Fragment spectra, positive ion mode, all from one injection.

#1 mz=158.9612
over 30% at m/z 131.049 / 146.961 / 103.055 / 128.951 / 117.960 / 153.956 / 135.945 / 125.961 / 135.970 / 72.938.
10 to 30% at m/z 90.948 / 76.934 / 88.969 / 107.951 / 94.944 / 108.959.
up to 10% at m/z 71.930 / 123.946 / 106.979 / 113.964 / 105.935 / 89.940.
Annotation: Likely inorganic or metal-containing ion. RT = 8.9 min

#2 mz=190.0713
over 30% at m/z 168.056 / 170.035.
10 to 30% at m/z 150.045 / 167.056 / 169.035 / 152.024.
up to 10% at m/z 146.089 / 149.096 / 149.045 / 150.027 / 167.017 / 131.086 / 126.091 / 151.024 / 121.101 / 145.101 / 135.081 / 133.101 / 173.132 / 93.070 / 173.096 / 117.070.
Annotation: Likely siloxane background ion. This scan alone may not settle the call. RT = 8.8 min

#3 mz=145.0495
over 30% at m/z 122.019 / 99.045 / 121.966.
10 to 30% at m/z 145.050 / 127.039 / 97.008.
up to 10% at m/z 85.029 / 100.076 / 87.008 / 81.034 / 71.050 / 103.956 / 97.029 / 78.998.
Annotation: Composition C6H9O4+; not identified further. Much of the strong signal is not assigned to this ion. RT = 8.9 min

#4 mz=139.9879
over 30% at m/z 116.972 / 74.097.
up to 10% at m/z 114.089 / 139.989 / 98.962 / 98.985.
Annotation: Likely inorganic or metal-containing ion. This scan alone may not settle the call. RT = 8.7 min

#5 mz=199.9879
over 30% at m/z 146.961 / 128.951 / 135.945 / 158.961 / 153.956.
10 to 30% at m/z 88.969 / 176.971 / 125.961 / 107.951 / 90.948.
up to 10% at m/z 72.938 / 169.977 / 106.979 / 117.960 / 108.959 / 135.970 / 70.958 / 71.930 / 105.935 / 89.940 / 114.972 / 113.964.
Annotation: Likely inorganic or metal-containing ion. RT = 8.8 min

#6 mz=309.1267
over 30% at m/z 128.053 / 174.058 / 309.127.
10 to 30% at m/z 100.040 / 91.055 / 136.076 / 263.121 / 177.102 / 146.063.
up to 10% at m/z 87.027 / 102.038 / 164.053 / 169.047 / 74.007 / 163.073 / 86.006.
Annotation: [M+H]+ of C15H20N2O3S, probably benzylpenilloic acid, CC1(C)SC(CNC(=O)Cc2ccccc2)NC1C(=O)O. RT = 8.7 min.
Peaks:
87.027 C4H7S+
91.055 C7H7+ benzyl/tropylium
100.040 C4H6NO2+
102.038 C4H8NS+
128.053 C6H10NS+
136.076 C8H10NO+ from *NC(=O)Cc1ccccc1
146.063 C6H12NOS+
174.058 C7H12NO2S+ from *CC1NC(C(=O)O)C(C)(C)S1
177.102 C10H13N2O+
309.127 precursor
Ranked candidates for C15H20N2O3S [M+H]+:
benzylpenilloic acid, CC1(C)SC(CNC(=O)Cc2ccccc2)NC1C(=O)O 79%
not listed 21%

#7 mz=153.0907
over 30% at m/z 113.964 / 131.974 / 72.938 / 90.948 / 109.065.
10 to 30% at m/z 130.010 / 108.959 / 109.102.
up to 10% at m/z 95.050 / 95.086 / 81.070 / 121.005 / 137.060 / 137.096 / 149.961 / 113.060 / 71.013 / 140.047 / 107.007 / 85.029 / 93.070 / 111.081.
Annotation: Composition C9H13O2+; not identified further. Much of the strong signal is not assigned to this ion. RT = 8.9 min

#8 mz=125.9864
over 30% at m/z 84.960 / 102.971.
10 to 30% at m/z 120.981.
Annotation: Likely calcium adduct ion: CaC3H4NO2+. RT = 8.8 min

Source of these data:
Species named by the depositors: Streptomyces
Mass spectrometer: Q Exactive
Study: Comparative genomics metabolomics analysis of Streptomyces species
